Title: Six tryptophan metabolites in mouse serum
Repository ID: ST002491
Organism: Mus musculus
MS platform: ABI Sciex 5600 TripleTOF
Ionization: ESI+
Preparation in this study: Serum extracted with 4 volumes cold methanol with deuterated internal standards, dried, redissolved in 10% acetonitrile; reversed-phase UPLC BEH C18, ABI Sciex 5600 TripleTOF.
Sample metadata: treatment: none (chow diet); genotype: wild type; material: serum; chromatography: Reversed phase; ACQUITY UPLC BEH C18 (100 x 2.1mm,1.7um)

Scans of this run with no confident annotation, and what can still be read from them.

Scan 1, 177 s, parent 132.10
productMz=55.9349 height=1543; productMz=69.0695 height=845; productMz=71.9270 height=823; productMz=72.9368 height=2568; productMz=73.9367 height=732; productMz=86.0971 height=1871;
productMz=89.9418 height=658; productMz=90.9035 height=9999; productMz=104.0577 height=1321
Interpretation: Small ions: 69.0695 C5H9+.

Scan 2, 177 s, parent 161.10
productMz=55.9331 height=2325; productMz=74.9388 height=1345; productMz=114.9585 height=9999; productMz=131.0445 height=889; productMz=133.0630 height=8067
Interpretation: Reads as inorganic or metal-containing ion. A better scan would help confirm this. Estimated probability 0.78.

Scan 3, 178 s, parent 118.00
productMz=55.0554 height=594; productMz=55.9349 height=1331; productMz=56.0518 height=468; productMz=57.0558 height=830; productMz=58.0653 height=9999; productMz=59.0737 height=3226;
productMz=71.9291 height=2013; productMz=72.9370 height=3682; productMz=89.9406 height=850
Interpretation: Reads as inorganic or metal-containing ion. Estimated probability 0.80.

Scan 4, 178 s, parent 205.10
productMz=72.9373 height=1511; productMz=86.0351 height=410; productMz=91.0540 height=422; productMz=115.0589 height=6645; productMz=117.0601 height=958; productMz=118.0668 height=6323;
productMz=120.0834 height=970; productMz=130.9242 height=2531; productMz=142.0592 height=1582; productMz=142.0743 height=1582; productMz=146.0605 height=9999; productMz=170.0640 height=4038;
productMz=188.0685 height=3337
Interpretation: Reads as inorganic or metal-containing ion. A better scan would help confirm this. Estimated probability 0.78.

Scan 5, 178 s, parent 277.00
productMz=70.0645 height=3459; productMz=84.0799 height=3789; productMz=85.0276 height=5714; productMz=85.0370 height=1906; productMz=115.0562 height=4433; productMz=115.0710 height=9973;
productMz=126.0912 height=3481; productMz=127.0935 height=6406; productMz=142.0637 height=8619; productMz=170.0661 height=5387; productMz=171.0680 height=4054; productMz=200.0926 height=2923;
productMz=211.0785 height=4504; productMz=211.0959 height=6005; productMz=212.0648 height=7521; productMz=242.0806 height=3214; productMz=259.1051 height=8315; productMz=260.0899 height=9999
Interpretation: Reads as inorganic or metal-containing ion. A better scan would help confirm this. Estimated probability 0.78.

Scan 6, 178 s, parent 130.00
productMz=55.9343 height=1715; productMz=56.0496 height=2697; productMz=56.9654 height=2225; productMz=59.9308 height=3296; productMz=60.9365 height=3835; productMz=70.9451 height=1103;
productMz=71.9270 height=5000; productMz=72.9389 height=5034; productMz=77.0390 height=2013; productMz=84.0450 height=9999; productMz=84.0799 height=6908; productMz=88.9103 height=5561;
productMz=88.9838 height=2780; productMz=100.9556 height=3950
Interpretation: Reads as inorganic or metal-containing ion. A better scan would help confirm this. Estimated probability 0.78.

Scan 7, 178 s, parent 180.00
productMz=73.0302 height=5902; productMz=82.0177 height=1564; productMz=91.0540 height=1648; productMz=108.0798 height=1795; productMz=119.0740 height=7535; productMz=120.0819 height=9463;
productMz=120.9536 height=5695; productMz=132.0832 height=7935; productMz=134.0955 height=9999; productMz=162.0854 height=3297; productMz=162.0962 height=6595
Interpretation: Reads as inorganic or metal-containing ion. A better scan would help confirm this. Estimated probability 0.78.

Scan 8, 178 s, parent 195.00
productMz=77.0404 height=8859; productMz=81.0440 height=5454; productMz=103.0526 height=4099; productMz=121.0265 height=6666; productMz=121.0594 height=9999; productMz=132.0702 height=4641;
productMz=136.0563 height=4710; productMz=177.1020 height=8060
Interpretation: Reads as inorganic or metal-containing ion. A better scan would help confirm this. Estimated probability 0.78.

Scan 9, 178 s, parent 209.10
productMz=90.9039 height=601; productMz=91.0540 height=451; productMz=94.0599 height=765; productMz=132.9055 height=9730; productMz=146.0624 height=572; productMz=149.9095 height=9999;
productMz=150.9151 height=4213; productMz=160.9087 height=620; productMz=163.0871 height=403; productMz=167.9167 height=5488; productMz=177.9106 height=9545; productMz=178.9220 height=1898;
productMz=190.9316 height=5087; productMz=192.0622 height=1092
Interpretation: Reads as inorganic or metal-containing ion. Estimated probability 0.80.

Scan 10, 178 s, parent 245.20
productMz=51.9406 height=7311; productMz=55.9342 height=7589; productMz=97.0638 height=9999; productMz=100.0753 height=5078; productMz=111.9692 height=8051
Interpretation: Reads as inorganic or metal-containing ion. A better scan would help confirm this. Estimated probability 0.78.

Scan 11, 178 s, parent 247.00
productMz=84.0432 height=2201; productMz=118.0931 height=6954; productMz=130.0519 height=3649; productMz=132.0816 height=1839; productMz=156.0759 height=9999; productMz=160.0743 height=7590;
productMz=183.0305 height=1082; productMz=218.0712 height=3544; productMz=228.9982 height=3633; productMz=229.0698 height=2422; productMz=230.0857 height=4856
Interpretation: Reads as inorganic or metal-containing ion. A better scan would help confirm this. Estimated probability 0.78.

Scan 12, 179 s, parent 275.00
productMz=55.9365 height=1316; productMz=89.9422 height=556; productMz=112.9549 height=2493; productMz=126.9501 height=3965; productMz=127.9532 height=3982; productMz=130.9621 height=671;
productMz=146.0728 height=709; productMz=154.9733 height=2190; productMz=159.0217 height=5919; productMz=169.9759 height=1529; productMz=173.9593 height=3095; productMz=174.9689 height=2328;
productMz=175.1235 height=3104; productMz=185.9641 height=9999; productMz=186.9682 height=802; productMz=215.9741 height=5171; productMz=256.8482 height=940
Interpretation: Reads as inorganic or metal-containing ion. A better scan would help confirm this. Estimated probability 0.78.

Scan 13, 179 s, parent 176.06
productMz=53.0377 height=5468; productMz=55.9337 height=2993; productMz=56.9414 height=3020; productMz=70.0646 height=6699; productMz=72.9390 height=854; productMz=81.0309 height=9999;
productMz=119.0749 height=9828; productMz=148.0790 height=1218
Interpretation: Reads as inorganic or metal-containing ion. A better scan would help confirm this. Estimated probability 0.78.

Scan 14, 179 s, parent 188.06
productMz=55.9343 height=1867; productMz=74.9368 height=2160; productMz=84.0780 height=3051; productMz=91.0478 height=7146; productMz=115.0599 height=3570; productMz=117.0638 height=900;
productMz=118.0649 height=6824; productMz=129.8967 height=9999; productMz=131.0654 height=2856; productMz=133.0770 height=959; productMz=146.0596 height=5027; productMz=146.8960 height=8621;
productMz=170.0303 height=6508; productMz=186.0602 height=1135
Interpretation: Reads as inorganic or metal-containing ion. A better scan would help confirm this. Estimated probability 0.78.

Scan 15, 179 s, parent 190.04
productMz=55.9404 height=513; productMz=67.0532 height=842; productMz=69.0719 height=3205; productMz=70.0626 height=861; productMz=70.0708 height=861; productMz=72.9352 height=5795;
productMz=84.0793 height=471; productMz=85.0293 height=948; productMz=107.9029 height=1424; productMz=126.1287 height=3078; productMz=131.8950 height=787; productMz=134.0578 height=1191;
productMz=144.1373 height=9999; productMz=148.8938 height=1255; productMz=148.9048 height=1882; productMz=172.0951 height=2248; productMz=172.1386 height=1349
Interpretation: Reads as inorganic or metal-containing ion. A better scan would help confirm this. Estimated probability 0.78.

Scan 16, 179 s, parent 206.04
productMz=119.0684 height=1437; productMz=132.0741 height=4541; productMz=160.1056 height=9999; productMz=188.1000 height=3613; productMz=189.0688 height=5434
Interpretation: Reads as siloxane background ion. A better scan would help confirm this. Estimated probability 0.93.

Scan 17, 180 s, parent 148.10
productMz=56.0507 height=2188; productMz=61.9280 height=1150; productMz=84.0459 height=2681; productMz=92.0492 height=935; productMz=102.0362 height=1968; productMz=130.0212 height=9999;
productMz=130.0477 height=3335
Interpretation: Reads as inorganic or metal-containing ion. A better scan would help confirm this. Estimated probability 0.75.

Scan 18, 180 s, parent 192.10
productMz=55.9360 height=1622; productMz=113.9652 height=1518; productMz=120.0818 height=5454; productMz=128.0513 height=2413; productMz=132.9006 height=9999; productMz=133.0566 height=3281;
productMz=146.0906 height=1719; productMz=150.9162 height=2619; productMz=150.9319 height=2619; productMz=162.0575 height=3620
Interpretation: Reads as inorganic or metal-containing ion. A better scan would help confirm this. Estimated probability 0.78.

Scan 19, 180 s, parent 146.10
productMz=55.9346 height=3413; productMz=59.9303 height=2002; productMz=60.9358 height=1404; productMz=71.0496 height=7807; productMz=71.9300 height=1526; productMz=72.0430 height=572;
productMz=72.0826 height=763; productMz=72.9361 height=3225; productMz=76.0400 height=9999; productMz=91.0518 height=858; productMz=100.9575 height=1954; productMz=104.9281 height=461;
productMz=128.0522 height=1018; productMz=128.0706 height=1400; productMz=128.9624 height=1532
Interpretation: Reads as inorganic or metal-containing ion. A better scan would help confirm this. Estimated probability 0.78.

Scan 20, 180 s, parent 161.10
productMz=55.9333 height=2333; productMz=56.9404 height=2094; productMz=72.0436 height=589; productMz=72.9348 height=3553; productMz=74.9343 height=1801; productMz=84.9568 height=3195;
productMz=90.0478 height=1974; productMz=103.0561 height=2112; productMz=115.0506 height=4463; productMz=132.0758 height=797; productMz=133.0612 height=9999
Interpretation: Reads as inorganic or metal-containing ion. A better scan would help confirm this. Estimated probability 0.78.

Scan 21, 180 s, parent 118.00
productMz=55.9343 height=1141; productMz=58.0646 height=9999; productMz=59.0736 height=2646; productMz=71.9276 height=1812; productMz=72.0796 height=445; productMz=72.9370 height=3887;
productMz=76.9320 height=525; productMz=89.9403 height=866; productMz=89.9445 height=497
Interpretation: Reads as inorganic or metal-containing ion. Estimated probability 0.80.

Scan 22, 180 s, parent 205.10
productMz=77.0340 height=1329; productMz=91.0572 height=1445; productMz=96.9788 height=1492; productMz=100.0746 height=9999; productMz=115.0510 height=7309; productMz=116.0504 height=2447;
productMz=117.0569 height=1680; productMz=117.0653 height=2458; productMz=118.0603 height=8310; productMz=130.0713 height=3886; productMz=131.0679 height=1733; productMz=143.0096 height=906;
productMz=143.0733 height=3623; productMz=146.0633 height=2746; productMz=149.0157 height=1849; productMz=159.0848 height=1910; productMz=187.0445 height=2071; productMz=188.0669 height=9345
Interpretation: Reads as inorganic or metal-containing ion. A better scan would help confirm this. Estimated probability 0.78.

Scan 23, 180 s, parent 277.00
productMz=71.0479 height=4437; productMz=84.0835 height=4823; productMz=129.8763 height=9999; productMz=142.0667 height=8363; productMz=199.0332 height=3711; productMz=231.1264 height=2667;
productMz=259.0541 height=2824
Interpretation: Reads as inorganic or metal-containing ion. A better scan would help confirm this. Estimated probability 0.78.

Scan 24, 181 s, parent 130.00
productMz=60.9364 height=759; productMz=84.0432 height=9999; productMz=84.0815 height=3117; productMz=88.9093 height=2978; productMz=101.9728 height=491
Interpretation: Reads as inorganic or metal-containing ion. A better scan would help confirm this. Estimated probability 0.78.

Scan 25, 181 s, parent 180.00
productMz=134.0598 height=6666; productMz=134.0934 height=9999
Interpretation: Reads as inorganic or metal-containing ion. A better scan would help confirm this. Estimated probability 0.78.
